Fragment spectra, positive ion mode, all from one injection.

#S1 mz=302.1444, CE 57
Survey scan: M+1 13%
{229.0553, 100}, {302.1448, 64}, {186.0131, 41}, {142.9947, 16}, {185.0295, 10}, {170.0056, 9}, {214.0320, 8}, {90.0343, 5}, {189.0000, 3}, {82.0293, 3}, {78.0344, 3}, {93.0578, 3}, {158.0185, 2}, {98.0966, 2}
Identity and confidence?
The ion is C14H23ClN3O2+. The selected precursor is its M+2 isotope peak. tR 0.9 min.

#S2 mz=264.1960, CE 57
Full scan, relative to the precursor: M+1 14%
{58.0657, 100} <C3H8N+>, {264.1960, 16} <C16H26NO2+ (precursor)>
What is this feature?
Ion C16H26NO2+, likely [M+H]+ of C16H25NO2; structure open. Estimated probability 0.72. tR 0.9 min.
Candidates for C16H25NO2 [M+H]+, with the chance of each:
Tramadol, COc1cccc(C2(O)CCCCC2CN(C)C)c1: 0.27
not listed: 0.73

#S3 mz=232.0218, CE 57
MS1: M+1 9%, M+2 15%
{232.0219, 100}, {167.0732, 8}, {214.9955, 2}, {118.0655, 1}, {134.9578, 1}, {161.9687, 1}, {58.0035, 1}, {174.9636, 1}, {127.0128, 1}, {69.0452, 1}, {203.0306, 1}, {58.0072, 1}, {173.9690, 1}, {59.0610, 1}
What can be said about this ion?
The ion is C9H10Cl2N3+. The selected precursor is its M+2 isotope peak. tR 0.9 min.

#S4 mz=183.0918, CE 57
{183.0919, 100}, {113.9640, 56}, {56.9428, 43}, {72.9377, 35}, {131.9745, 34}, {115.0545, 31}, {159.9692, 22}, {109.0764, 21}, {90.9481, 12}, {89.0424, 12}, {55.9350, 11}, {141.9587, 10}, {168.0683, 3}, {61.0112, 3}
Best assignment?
Ion formula probably C12H11N2+. Much of the strong signal is not assigned to this ion. The spectrum may be mixed. tR 1.0 min.

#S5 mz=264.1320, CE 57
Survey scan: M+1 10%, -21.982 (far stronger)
{264.1320, 100} <C11H19N3NaO3+ (precursor)>, {58.0657, 13} <C3H8N+>, {164.0005, 1}, {66.0342, 1} <C4H4N+>, {91.0544, 1} <C7H7+>, {66.0310, 1} <C2H5NNa+>, {244.7216, 1}, {196.1161, 1}, {71.0792, 1}
What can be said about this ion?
[M+Na]+ of C11H19N3O3; a weak lead is CC(C)CC1NC(=O)C(CCC(N)=O)NC1=O or something close to it. Likely class: Carboxylic acids and derivatives. Another ion of the same compound would help confirm this. Estimated probability 0.59. tR 1.0 min.

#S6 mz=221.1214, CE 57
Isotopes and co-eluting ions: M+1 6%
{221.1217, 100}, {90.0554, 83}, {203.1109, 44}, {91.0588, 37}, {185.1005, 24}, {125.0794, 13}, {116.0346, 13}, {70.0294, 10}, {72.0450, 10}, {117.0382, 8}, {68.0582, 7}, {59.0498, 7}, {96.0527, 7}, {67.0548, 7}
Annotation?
The ion is C9H18NO5+. The selected precursor is its M+1 isotope peak. tR 1.0 min.

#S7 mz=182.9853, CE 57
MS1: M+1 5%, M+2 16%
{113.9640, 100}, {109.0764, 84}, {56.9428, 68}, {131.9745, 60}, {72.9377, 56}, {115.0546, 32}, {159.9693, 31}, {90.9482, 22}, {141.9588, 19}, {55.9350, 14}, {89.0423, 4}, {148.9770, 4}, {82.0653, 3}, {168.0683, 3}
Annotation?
Likely inorganic or metal-containing ion. Estimated probability 0.80. tR 1.0 min.

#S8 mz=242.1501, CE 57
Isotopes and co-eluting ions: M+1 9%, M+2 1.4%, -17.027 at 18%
{225.1235, 100} <C11H17N2O3+ (loss of NH3)>, {86.0969, 83} <C5H12N+>, {84.0449, 75} <C4H6NO+>, {197.1288, 47} <C10H17N2O2+ (loss of CH3NO)>, {129.0660, 9} <C5H9N2O2+>, {242.1496, 8} <C11H20N3O3+ (precursor)>, {56.0500, 8} <C3H6N+>, {69.0705, 7} <C5H9+>
Best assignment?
[M+H]+ of C11H19N3O3; a weak lead is CC(C)CC1NC(=O)C(CCC(N)=O)NC1=O or something close to it. Estimated probability 0.64. tR 1.0 min.
Candidates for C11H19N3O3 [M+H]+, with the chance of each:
CC(C)CC1NC(=O)C(CCC(N)=O)NC1=O: 0.64
3-(5-butan-2-yl-3,6-dioxopiperazin-2-yl)propanamide, CCC(C)C1NC(=O)C(CCC(N)=O)NC1=O (in silico): 0.03
not listed: 0.33

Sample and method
Acquired on: Thermo Q Exactive HF hybrid Orbitrap
Run type: pooled QC
Sample: chromatography: HILIC; ACQUITY UPLC BEH Amide (150 x 2.1mm,1.7um); sample source: bacterial growth media; factor: Pool; material: Media
Dataset: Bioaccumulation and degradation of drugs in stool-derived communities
